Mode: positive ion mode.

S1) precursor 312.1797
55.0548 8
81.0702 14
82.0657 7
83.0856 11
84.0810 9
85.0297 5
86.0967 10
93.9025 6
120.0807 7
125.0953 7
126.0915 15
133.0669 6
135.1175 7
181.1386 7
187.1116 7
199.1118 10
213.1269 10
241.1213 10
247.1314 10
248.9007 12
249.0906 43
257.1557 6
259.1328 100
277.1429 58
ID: Best ion formula, uncertain: C16H26NO5+. (p = 0.54). Elutes at 199 s.
Assigned peaks: m/z 277.1429 C16H21O4+; m/z 259.1328 C16H19O3+; m/z 213.1269 C15H17O+; m/z 199.1118 C14H15O+; m/z 187.1116 C13H15O+; m/z 135.1175 C10H15+; m/z 125.0953 C8H13O+; m/z 83.0856 C6H11+; m/z 81.0702 C6H9+; m/z 55.0548 C4H7+

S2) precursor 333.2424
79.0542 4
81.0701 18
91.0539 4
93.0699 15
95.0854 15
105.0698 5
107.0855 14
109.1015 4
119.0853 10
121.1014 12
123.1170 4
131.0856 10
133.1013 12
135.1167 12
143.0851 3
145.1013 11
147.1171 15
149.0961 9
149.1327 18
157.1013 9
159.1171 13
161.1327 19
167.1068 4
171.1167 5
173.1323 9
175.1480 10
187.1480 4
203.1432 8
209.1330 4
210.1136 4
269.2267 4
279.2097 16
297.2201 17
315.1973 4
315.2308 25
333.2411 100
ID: Neutral losses: CH2O2 + H2O to 269.2267. By mass alone: 173.1323 C13H17+, 171.1167 C13H15+, 161.1327 C12H17+, 159.1171 C12H15+, 157.1013 C12H13+, 149.1327 C11H17+, 149.0961 C10H13O+, 147.1171 C11H15+, 145.1013 C11H13+, 143.0851 C11H11+, 135.1167 C10H15+, 133.1013 C10H13+, 131.0856 C10H11+, 123.1170 C9H15+, 121.1014 C9H13+, 119.0853 C9H11+, 109.1015 C8H13+, 107.0855 C8H11+, 105.0698 C8H9+, 95.0854 C7H11+, 93.0699 C7H9+, 91.0539 C7H7+, 81.0701 C6H9+, 79.0542 C6H7+. Formula: undetermined. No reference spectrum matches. Elutes at 199 s.

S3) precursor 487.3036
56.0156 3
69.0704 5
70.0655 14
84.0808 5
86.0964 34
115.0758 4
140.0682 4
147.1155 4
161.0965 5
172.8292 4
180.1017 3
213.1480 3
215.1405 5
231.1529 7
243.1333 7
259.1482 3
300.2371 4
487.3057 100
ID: By mass alone: 115.0758 C6H11O2+, 86.0964 C5H12N+, 84.0808 C5H10N+, 70.0655 C4H8N+, 69.0704 C5H9+. Often a marker: 86.0964 (leucine or isoleucine immonium), 70.0655 (proline immonium); isomers are possible. Formula: undetermined. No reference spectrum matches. Elutes at 200 s.

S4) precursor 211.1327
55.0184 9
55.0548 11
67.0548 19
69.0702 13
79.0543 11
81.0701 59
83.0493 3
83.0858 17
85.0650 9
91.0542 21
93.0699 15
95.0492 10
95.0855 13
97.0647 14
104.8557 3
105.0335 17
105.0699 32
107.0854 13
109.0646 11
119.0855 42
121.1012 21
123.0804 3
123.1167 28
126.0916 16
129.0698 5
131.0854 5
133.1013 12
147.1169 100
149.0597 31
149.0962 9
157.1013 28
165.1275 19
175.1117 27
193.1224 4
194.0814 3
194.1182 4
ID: Tentatively the lipid FA 12:2;O2 (C12H20O4, [M+H-H2O]+). (p = 0.58). Elutes at 200 s.
Assigned peaks: m/z 193.1224 C12H17O2+; m/z 175.1117 C12H15O+; m/z 165.1275 C11H17O+; m/z 157.1013 C12H13+; m/z 149.0962 C10H13O+; m/z 149.0597 C9H9O2+; m/z 147.1169 C11H15+; m/z 133.1013 C10H13+; m/z 131.0854 C10H11+; m/z 129.0698 C10H9+; m/z 123.1167 C9H15+; m/z 121.1012 C9H13+; m/z 119.0855 C9H11+; m/z 109.0646 C7H9O+; m/z 107.0854 C8H11+; m/z 105.0699 C8H9+; m/z 105.0335 C7H5O+; m/z 97.0647 C6H9O+; m/z 95.0855 C7H11+; m/z 95.0492 C6H7O+; m/z 93.0699 C7H9+; m/z 91.0542 C7H7+; m/z 85.0650 C5H9O+; m/z 83.0858 C6H11+; m/z 81.0701 C6H9+; m/z 79.0543 C6H7+; m/z 69.0702 C5H9+; m/z 67.0548 C5H7+; m/z 55.0548 C4H7+; m/z 55.0184 C3H3O+

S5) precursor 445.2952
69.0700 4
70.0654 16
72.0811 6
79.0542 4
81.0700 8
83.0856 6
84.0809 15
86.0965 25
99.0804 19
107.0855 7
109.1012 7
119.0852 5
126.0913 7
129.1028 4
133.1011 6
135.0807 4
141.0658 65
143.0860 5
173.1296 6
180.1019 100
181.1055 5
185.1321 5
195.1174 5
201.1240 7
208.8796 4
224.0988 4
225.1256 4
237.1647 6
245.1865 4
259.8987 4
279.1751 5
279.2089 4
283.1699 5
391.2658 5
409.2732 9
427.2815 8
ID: By mass alone: 141.0658 C6H9N2O2+, 133.1011 C10H13+, 126.0913 C7H12NO+, 119.0852 C9H11+, 109.1012 C8H13+, 107.0855 C8H11+, 99.0804 C6H11O+, 86.0965 C5H12N+, 84.0809 C5H10N+, 83.0856 C6H11+, 81.0700 C6H9+, 72.0811 C4H10N+, 70.0654 C4H8N+. Often a marker: 86.0965 (leucine or isoleucine immonium), 84.0809 (lysine or pipecolate immonium), 70.0654 (proline immonium); isomers are possible. Formula: undetermined. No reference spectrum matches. Elutes at 201 s.

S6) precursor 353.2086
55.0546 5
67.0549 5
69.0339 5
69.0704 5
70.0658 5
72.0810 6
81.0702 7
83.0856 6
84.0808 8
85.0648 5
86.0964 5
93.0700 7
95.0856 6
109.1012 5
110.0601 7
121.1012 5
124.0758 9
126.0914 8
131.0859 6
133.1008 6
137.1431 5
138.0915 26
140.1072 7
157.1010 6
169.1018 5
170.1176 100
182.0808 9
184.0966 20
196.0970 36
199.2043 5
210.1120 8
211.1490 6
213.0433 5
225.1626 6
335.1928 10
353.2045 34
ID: Best ion formula, uncertain: C18H29N2O5+. This scan alone may not settle the call. (p = 0.72). Elutes at 201 s.
Assigned peaks: m/z 353.2045 C18H29N2O5+ precursor; m/z 211.1490 C16H19+; m/z 210.1120 C11H16NO3+; m/z 196.0970 C10H14NO3+; m/z 184.0966 C9H14NO3+; m/z 182.0808 C9H12NO3+; m/z 170.1176 C9H16NO2+; m/z 169.1018 C13H13+; m/z 157.1010 C12H13+; m/z 140.1072 C8H14NO+; m/z 138.0915 C8H12NO+; m/z 133.1008 C10H13+; m/z 131.0859 C10H11+; m/z 126.0914 C7H12NO+; m/z 124.0758 C7H10NO+; m/z 121.1012 C9H13+; m/z 110.0601 C6H8NO+; m/z 109.1012 C8H13+; m/z 95.0856 C7H11+; m/z 93.0700 C7H9+; m/z 86.0964 C5H12N+; m/z 85.0648 C5H9O+; m/z 84.0808 C5H10N+; m/z 83.0856 C6H11+; m/z 81.0702 C6H9+; m/z 72.0810 C4H10N+; m/z 70.0658 C4H8N+; m/z 69.0704 C5H9+; m/z 69.0339 C4H5O+; m/z 67.0549 C5H7+; m/z 55.0546 C4H7+

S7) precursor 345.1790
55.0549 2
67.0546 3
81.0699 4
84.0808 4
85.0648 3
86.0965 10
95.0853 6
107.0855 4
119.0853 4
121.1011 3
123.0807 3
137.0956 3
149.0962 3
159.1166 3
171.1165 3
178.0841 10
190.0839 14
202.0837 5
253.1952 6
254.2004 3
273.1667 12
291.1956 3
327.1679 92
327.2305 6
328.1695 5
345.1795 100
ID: Neutral losses: H2O to 327.1679. By mass alone: 95.0853 C7H11+, 86.0965 C5H12N+. Formula: undetermined. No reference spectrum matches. Elutes at 202 s.

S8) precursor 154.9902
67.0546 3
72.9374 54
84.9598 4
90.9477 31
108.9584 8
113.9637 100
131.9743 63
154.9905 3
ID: Reads as inorganic or metal-containing ion. (p = 0.80). Elutes at 202 s.

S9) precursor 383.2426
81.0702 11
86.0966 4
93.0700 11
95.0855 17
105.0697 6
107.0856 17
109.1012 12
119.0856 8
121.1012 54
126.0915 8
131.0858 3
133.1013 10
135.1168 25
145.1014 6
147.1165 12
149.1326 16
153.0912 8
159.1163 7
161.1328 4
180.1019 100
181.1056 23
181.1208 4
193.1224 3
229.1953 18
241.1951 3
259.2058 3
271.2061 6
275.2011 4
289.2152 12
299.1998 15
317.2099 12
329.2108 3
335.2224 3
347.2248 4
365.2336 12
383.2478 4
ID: Best ion formula, uncertain: C21H35O6+. This ion alone may not settle the call. (p = 0.87). Elutes at 202 s.
Assigned peaks: m/z 365.2336 C21H33O5+; m/z 317.2099 C20H29O3+; m/z 299.1998 C20H27O2+; m/z 289.2152 C19H29O2+; m/z 271.2061 C19H27O+; m/z 229.1953 C17H25+; m/z 159.1163 C12H15+; m/z 153.0912 C9H13O2+; m/z 149.1326 C11H17+; m/z 147.1165 C11H15+; m/z 145.1014 C11H13+; m/z 135.1168 C10H15+; m/z 133.1013 C10H13+; m/z 121.1012 C9H13+; m/z 119.0856 C9H11+; m/z 109.1012 C8H13+; m/z 107.0856 C8H11+; m/z 105.0697 C8H9+; m/z 95.0855 C7H11+; m/z 93.0700 C7H9+; m/z 81.0702 C6H9+

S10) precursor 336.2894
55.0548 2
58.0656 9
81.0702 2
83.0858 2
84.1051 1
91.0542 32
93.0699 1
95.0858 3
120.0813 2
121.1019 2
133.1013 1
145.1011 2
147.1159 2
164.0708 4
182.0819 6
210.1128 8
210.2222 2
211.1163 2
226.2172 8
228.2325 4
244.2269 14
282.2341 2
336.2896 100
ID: Ion C21H38NO2+, likely [M]+ of C21H38NO2; structure open. (p = 0.89). Elutes at 203 s.
Ranked candidates for C21H38NO2 [M]+: 0.19 C[N+](C)(CCCCCCCCCCC(O)CO)Cc1ccccc1 (in silico); 0.81 other
Assigned peaks: m/z 336.2896 C21H38NO2+ precursor; m/z 244.2269 C14H30NO2+; m/z 228.2325 C14H30NO+; m/z 226.2172 C14H28NO+; m/z 210.2222 C14H28N+; m/z 145.1011 C11H13+; m/z 133.1013 C10H13+; m/z 121.1019 C9H13+; m/z 120.0813 C8H10N+; m/z 95.0858 C7H11+; m/z 93.0699 C7H9+; m/z 91.0542 C7H7+; m/z 83.0858 C6H11+; m/z 81.0702 C6H9+; m/z 58.0656 C3H8N+; m/z 55.0548 C4H7+

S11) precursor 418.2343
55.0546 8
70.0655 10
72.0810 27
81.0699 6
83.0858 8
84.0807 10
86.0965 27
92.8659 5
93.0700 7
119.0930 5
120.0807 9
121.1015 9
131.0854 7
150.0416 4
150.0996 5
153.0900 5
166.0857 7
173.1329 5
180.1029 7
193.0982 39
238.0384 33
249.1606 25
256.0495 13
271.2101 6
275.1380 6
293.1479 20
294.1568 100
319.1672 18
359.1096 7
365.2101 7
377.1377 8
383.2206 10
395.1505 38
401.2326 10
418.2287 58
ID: By mass alone: 173.1329 C13H17+, 131.0854 C10H11+, 121.1015 C9H13+, 120.0807 C8H10N+, 93.0700 C7H9+, 86.0965 C5H12N+, 84.0807 C5H10N+, 83.0858 C6H11+, 81.0699 C6H9+, 72.0810 C4H10N+, 70.0655 C4H8N+, 55.0546 C4H7+. Often a marker: 86.0965 (leucine or isoleucine immonium); isomers are possible. Formula: undetermined. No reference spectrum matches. Elutes at 203 s.

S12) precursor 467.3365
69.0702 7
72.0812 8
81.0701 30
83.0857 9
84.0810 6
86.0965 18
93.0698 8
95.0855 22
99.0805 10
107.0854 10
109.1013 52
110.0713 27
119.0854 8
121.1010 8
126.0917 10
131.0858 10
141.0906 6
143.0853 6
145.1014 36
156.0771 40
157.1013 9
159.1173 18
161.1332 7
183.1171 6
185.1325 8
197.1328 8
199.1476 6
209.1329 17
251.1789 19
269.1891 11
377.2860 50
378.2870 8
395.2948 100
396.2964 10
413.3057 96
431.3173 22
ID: Neutral losses: 3 H2O to 413.3057. By mass alone: 161.1332 C12H17+, 159.1173 C12H15+, 157.1013 C12H13+, 156.0771 C6H10N3O2+, 145.1014 C11H13+, 143.0853 C11H11+, 131.0858 C10H11+, 126.0917 C7H12NO+, 121.1010 C9H13+, 119.0854 C9H11+, 110.0713 C5H8N3+, 109.1013 C8H13+, 107.0854 C8H11+, 99.0805 C6H11O+, 95.0855 C7H11+, 93.0698 C7H9+, 86.0965 C5H12N+, 84.0810 C5H10N+, 83.0857 C6H11+, 81.0701 C6H9+, 72.0812 C4H10N+, 69.0702 C5H9+. Often a marker: 110.0713 (histidine immonium), 86.0965 (leucine or isoleucine immonium); isomers are possible. Formula: undetermined. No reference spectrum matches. Elutes at 205 s.

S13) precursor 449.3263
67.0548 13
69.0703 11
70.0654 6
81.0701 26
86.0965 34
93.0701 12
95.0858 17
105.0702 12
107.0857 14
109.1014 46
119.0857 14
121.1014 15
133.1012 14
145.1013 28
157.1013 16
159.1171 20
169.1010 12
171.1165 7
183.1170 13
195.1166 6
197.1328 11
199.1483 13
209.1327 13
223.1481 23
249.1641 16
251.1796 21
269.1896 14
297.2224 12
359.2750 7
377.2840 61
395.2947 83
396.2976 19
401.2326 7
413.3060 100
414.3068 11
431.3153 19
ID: Neutral losses: H2O to 431.3153, 2 H2O to 413.3060, 3 H2O to 395.2947. By mass alone: 171.1165 C13H15+, 169.1010 C13H13+, 159.1171 C12H15+, 157.1013 C12H13+, 145.1013 C11H13+, 133.1012 C10H13+, 121.1014 C9H13+, 119.0857 C9H11+, 109.1014 C8H13+, 107.0857 C8H11+, 105.0702 C8H9+, 95.0858 C7H11+, 93.0701 C7H9+, 86.0965 C5H12N+, 81.0701 C6H9+, 70.0654 C4H8N+, 69.0703 C5H9+, 67.0548 C5H7+. Often a marker: 86.0965 (leucine or isoleucine immonium); isomers are possible. Formula: undetermined. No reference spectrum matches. Elutes at 205 s.

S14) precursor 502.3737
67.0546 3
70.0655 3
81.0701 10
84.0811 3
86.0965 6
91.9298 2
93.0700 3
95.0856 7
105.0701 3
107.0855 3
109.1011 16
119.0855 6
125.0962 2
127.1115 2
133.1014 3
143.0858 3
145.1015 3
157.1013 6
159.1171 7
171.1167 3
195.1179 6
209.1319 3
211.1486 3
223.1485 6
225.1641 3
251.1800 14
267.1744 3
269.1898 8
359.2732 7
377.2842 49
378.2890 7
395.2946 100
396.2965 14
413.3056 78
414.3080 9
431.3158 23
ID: Ion C27H52NO7+, likely [M+NH4]+ of C27H48O7; structure open. Elutes at 206 s.

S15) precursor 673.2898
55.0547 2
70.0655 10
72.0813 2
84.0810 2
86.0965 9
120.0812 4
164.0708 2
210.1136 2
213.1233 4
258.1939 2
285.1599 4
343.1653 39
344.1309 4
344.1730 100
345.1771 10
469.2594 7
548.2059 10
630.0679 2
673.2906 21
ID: By mass alone: 86.0965 C5H12N+, 70.0655 C4H8N+. Formula: undetermined. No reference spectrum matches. Elutes at 206 s.

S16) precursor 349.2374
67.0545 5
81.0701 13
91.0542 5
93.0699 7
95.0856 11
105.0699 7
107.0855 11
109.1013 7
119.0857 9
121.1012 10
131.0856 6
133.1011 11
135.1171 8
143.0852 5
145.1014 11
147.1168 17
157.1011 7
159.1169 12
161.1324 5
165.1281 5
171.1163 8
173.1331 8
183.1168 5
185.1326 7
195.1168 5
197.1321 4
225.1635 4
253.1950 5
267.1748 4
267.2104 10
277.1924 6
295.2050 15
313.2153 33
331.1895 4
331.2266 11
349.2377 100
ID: Tentatively Alfadolone, CC12CC(=O)C3C(CCC4CC(O)CCC43C)C1CCC2C(=O)CO or a related isomer (C21H32O4, [M+H]+). (p = 0.67). Elutes at 206 s.
Ranked candidates for C21H32O4 [M+H]+: 0.46 Alfadolone, CC12CC(=O)C3C(CCC4CC(O)CCC43C)C1CCC2C(=O)CO; 0.20 CC(=O)C1(O)CCC2C3CCC4CC(O)CCC4(C)C3C(=O)CC21C; 0.07 CC(=O)C1CCC2C3CCC4CC(O)C(O)CC4(C)C3C(=O)CC12C; 0.27 other
Assigned peaks: m/z 349.2377 C21H33O4+ precursor; m/z 331.2266 C21H31O3+; m/z 313.2153 C21H29O2+; m/z 295.2050 C21H27O+; m/z 267.2104 C20H27+; m/z 267.1748 C19H23O+; m/z 253.1950 C19H25+; m/z 185.1326 C14H17+; m/z 183.1168 C14H15+; m/z 173.1331 C13H17+; m/z 171.1163 C13H15+; m/z 165.1281 C11H17O+; m/z 161.1324 C12H17+; m/z 159.1169 C12H15+; m/z 157.1011 C12H13+; m/z 147.1168 C11H15+; m/z 145.1014 C11H13+; m/z 143.0852 C11H11+; m/z 135.1171 C10H15+; m/z 133.1011 C10H13+; m/z 131.0856 C10H11+; m/z 121.1012 C9H13+; m/z 119.0857 C9H11+; m/z 109.1013 C8H13+; m/z 107.0855 C8H11+; m/z 105.0699 C8H9+; m/z 95.0856 C7H11+; m/z 93.0699 C7H9+; m/z 91.0542 C7H7+; m/z 81.0701 C6H9+; m/z 67.0545 C5H7+

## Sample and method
Organism or sample type: Rattus norvegicus
Mass spectrometer: maXis
Sample: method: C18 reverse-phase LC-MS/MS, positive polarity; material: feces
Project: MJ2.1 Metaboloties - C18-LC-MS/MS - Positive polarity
Keywords: MJ2.1 metabolites
Accession: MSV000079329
